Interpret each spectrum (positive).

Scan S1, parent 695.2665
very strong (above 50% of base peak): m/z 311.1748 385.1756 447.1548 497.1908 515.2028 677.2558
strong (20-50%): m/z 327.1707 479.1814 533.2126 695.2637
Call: Mass differences fit H2O to 677.2558, C6H10O5 to 533.2126, C6H12O6 to 515.2028. No confident formula. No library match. RT 3.5 min.

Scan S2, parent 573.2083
very strong (above 50% of base peak): m/z 411.1548 [C22H23N2O6+] 573.2072 [C28H33N2O11+ precursor]
strong (20-50%): m/z 165.0546 [C9H9O3+] 309.0872 [C17H13N2O4+] 393.1439 [C22H21N2O5+]
medium (5-20%): m/z 229.0971 [C13H13N2O2+] 291.1122 [C18H15N2O2+] 341.1129 [C18H17N2O5+] 379.1280 [C21H19N2O5+] 391.1492 [C19H23N2O7+]
Call: Tentatively C=CC1C(OC2OC(CO)C(O)C(O)C2O)OC=C(C(=O)OC)C1CC1=NC(C(=O)O)Cc2c1[nH]c1ccccc21 or a related isomer (C28H32N2O11, [M+H]+). RT 4.4 min.
Candidates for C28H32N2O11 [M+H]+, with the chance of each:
  C=CC1C(OC2OC(CO)C(O)C(O)C2O)OC=C(C(=O)OC)C1CC1=NC(C(=O)O)Cc2c1[nH]c1ccccc21 0.52
  other 0.48

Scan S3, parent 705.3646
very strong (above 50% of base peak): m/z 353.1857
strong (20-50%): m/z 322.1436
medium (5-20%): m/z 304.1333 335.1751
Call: The ion at 353.1857 would be the monomer if this is a proton-bound dimer. Candidate ion formulas, none certain: C42H49N4O6+ 0.09. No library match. RT 4.0 min.

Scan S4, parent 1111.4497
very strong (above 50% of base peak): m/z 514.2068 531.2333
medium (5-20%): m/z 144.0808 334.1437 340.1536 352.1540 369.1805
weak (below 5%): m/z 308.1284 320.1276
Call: Ion formula probably C58H72NaO20+. Another ion of the same compound would help confirm this. RT 4.7 min.

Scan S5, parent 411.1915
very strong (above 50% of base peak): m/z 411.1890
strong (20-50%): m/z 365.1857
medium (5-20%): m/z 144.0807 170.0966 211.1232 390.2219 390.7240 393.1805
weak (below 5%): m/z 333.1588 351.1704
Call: Mass differences fit H2O to 393.1805, CH2O2 to 365.1857, C2H4O2 to 351.1704. Small ions: 170.0966 C12H12N+, 144.0807 C10H10N+. No confident formula. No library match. RT 5.4 min.

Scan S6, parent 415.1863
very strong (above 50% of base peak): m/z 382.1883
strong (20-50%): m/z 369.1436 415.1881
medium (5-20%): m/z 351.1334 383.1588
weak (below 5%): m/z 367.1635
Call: C22H27N2O6+; most likely C22H26N2O6 as [M+H]+. No structure assigned. RT 3.9 min.

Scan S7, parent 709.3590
very strong (above 50% of base peak): m/z 341.1856 [C20H25N2O3+]
strong (20-50%): m/z 369.1801 [C21H25N2O4+]
medium (5-20%): m/z 144.0807 [C10H10N+] 161.1074 [C10H13N2+]
weak (below 5%): m/z 385.1741
Call: Ion formula probably C41H49N4O7+. RT 3.6 min.

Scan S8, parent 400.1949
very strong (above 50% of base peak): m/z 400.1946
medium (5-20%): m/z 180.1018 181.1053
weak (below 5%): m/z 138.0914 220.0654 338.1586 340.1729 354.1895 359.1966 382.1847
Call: Mass differences fit H2O to 382.1847, CH2O2 to 354.1895, C2H4O2 to 340.1729. Small ions: 138.0914 C8H12NO+. No confident formula. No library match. RT 3.2 min.

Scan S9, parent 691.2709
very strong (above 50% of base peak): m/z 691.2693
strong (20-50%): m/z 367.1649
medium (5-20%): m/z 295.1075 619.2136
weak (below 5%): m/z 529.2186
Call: Mass differences fit C12H20O10 to 367.1649. Candidate ion formulas, none certain: C33H43N2O14+ 0.71. If right, neutral C33H42N2O14, [M+H]+. Under C33H43N2O14+: main product ions: 619.2136 C29H35N2O13+, 529.2186 C27H33N2O9+, 367.1649 C21H23N2O4+, 295.1075 C17H15N2O3+. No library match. RT 4.3 min.

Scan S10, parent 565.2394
very strong (above 50% of base peak): m/z 367.1646 [C21H23N2O4+] 529.2191 [C27H33N2O9+ (loss of 2 H2O)] 547.2292 [C27H35N2O10+ (loss of H2O)]
strong (20-50%): m/z 160.0759 [C10H10NO+] 385.1748
medium (5-20%): m/z 265.1341 [C17H17N2O+] 297.1240 [C17H17N2O3+] 335.1394 337.7369 529.2948
Call: Ion formula probably C27H37N2O11+. RT 2.7 min.

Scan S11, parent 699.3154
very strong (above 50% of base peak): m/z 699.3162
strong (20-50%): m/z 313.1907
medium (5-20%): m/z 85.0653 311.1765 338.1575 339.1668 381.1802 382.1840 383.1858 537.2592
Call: Small ions: 85.0653 C5H9O+. No confident formula. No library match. RT 4.5 min.

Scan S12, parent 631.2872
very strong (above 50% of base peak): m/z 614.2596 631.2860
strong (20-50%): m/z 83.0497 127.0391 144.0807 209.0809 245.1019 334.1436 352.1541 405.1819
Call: Mass differences fit NH3 to 614.2596. Candidate ion formulas, none certain: C32H43N2O11+ 0.51. If right, neutral C32H39NO11, [M+NH4]+. Under C32H43N2O11+: fragments: 614.2596 C32H40NO11+, 405.1819 C24H25N2O4+, 352.1541 C21H22NO4+, 334.1436 C21H20NO3+, 245.1019 C11H17O6+, 209.0809 C11H13O4+, 144.0807 C10H10N+, 127.0391 C6H7O3+, 83.0497 C5H7O+. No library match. RT 5.1 min.

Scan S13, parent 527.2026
very strong (above 50% of base peak): m/z 365.1493 [C21H21N2O4+] 527.2055 [C27H31N2O9+ precursor]
medium (5-20%): m/z 333.1220 349.1547 [C21H21N2O3+] 353.1847 495.2597
weak (below 5%): m/z 351.1686
Call: Ion formula probably C27H31N2O9+. RT 4.2 min.

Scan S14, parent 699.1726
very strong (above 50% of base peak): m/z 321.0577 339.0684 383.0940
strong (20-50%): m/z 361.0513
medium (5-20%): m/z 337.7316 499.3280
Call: Candidate ion formulas, none certain: C25H35N2O21+ 0.17. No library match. RT 3.0 min.

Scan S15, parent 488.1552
very strong (above 50% of base peak): m/z 326.1022 [C18H16NO5+] 488.1551 [C24H26NO10+ precursor]
strong (20-50%): m/z 294.0759 [C17H12NO4+]
medium (5-20%): m/z 196.0759 [C13H10NO+] 276.0657 [C17H10NO3+] 308.0923 [C18H14NO4+]
weak (below 5%): m/z 224.0715 [C14H10NO2+]
Call: C24H26NO10+; most likely C24H25NO10 as [M+H]+. No structure assigned. RT 4.4 min.

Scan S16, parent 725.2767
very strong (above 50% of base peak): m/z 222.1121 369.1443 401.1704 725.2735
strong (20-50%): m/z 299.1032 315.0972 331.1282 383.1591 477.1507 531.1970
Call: Mass differences fit C12H20O10 to 401.1704. No confident formula. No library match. RT 4.2 min.

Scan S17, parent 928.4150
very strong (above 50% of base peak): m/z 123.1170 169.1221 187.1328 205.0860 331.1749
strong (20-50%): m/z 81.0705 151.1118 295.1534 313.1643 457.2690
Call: Small ions: 169.1221 C10H17O2+, 151.1118 C10H15O+, 123.1170 C9H15+. No confident formula. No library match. RT 5.2 min.

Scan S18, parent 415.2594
very strong (above 50% of base peak): m/z 415.2600 [C24H35N2O4+ precursor]
medium (5-20%): m/z 305.1645 323.1734 341.1857 [C20H25N2O3+ (loss of C4H10O)] 379.2376 [C24H31N2O2+ (loss of 2 H2O)]
weak (below 5%): m/z 136.0757 [C8H10NO+] 154.0862 [C8H12NO2+] 174.0911 [C11H12NO+] 295.1801 [C19H23N2O+] 397.2487 [C24H33N2O3+ (loss of H2O)]
Call: C24H35N2O4+; most likely C24H34N2O4 as [M+H]+. No structure assigned. RT 5.2 min.

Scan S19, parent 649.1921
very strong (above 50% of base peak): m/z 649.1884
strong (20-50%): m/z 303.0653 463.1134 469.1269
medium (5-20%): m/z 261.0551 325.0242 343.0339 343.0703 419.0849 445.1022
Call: Candidate ion formulas, none certain: C32H35ClN2NaO9+ 0.11. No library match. RT 3.4 min.

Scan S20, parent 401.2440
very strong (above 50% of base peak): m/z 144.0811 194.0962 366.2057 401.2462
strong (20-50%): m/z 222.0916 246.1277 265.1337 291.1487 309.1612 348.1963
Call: Small ions: 144.0811 C10H10N+. Candidate ion formulas, none certain: C23H33N2O4+ 0.48. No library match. RT 5.3 min.

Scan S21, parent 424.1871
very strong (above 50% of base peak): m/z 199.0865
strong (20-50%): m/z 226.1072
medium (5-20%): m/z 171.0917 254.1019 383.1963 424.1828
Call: Candidate ion formulas, none certain: C23H26N3O5+ 0.80. If right, neutral C23H25N3O5, [M+H]+. Under C23H26N3O5+: main product ions: 254.1019 C12H16NO5+, 226.1072 C11H16NO4+, 199.0865 C12H11N2O+, 171.0917 C11H11N2+. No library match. RT 5.2 min.

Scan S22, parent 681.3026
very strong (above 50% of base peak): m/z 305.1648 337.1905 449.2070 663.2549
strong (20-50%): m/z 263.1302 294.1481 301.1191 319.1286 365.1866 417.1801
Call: No confident formula. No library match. RT 4.6 min.

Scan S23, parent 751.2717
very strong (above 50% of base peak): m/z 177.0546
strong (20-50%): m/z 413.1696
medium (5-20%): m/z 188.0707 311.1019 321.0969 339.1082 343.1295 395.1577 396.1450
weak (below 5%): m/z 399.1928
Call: Candidate ion formulas, none certain: C39H47N2O9S2+ 0.10. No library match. RT 5.3 min.

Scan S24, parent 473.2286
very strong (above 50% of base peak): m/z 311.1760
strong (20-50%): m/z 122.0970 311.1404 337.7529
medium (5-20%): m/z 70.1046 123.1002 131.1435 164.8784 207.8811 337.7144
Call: Mass differences fit C6H10O5 to 311.1760. Small ions: 131.1435 C8H19O+, 122.0970 C8H12N+. No confident formula. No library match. RT 3.1 min.

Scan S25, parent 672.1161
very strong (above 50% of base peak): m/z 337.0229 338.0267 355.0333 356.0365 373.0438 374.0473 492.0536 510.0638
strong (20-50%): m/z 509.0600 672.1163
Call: Mass differences fit C6H10O5 to 510.0638, C6H12O6 to 492.0536. No confident formula. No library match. RT 3.0 min.

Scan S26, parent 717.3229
very strong (above 50% of base peak): m/z 717.3226 [C36H49N2O13+ precursor]
strong (20-50%): m/z 311.1754 [C19H23N2O2+] 699.3116 [C36H47N2O12+ (loss of H2O)]
medium (5-20%): m/z 473.2270 [C22H35NO10+•] 681.3012 [C36H45N2O11+ (loss of 2 H2O)]
weak (below 5%): m/z 139.0391 [C7H7O3+] 163.0397 [C9H7O3+] 181.0860 [C10H13O3+] 293.1639 341.1861 [C20H25N2O3+]
Call: Ion formula probably C36H49N2O13+. Another ion of the same compound would help confirm this. RT 4.1 min.

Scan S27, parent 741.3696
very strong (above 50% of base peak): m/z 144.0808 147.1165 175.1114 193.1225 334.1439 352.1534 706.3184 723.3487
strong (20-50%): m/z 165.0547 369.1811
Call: Small ions: 147.1165 C11H15+, 144.0808 C10H10N+. No confident formula. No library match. RT 5.2 min.

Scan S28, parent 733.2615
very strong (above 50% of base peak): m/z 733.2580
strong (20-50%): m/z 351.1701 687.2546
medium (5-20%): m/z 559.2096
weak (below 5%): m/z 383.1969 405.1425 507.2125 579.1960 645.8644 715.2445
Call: Ion formula probably C36H43O16+. What was isolated is the M+2 isotope of that ion. RT 4.9 min.

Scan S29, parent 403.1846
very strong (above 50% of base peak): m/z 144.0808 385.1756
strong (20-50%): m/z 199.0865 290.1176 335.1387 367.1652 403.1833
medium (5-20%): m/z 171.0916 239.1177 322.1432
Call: Small ions: 171.0916 C11H11N2+, 144.0808 C10H10N+. No confident formula. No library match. RT 4.6 min.

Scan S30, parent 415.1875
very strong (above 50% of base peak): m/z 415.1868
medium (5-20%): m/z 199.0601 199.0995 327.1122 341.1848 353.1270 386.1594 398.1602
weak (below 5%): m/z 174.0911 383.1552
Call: Mass differences fit NH3 to 398.1602. Small ions: 174.0911 C11H12NO+. No confident formula. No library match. RT 5.3 min.

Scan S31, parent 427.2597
very strong (above 50% of base peak): m/z 427.2586 [C25H35N2O4+ precursor]
medium (5-20%): m/z 353.1856 [C21H25N2O3+ (loss of C4H10O)]
weak (below 5%): m/z 383.1584 395.1601
Call: Ion formula probably C25H35N2O4+. Another ion of the same compound would help confirm this. RT 5.3 min.

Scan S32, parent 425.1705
very strong (above 50% of base peak): m/z 361.1181 [C21H17N2O4+ (loss of C2H8O2)] 393.1443 [C22H21N2O5+ (loss of CH4O)]
strong (20-50%): m/z 329.0923 [C20H13N2O3+ (loss of C3H12O3)]
medium (5-20%): m/z 165.0912 [C10H13O2+] 305.1656 [C20H21N2O+] 333.1236 [C20H17N2O3+ (loss of C3H8O3)] 349.1191 [C20H17N2O4+ (loss of C3H8O2)] 365.1481 381.1462 384.2004
Call: C23H25N2O6+; most likely C23H24N2O6 as [M+H]+. No structure assigned. RT 5.3 min.

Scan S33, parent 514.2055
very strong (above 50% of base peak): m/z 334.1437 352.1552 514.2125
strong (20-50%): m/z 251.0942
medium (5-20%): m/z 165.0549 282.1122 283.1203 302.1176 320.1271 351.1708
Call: No confident formula. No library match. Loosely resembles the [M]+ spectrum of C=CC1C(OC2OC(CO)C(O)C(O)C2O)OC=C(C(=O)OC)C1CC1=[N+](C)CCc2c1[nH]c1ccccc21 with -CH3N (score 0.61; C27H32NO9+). RT 4.7 min.

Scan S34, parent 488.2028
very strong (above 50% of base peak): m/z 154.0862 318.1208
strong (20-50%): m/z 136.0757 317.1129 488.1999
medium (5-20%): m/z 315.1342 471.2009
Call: Candidate ion formulas, none certain: C24H30N3O8+ 0.81. If right, neutral C24H29N3O8, [M+H]+. Under C24H30N3O8+: fragments: 317.1129 C16H17N2O5+, 315.1342 C17H19N2O4+, 154.0862 C8H12NO2+, 136.0757 C8H10NO+. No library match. RT 3.8 min.

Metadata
Organism: Phyla scaberrima
Instrument: Orbitrap Fusion
This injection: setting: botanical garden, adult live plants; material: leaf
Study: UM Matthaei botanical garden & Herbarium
